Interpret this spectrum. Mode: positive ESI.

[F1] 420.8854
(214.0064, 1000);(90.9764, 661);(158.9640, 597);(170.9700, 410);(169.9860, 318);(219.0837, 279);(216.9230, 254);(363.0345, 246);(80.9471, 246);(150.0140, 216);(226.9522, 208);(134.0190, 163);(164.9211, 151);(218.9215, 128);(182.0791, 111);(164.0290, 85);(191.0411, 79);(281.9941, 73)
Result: Reads as inorganic or metal-containing ion. A better scan would help confirm this. Estimated probability 0.78. Retention 0.6 min.

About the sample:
Sample origin: Kyphosus vaigiensis
Acquired on: maXis
Preparation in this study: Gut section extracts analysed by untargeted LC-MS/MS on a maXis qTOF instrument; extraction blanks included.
This injection: setting: farmed; material: gut (foregut or midgut); treatment: Gracilaria diet
Title: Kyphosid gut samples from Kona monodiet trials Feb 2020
Tags: fish, seaweed, digestion, metabolomics
Repository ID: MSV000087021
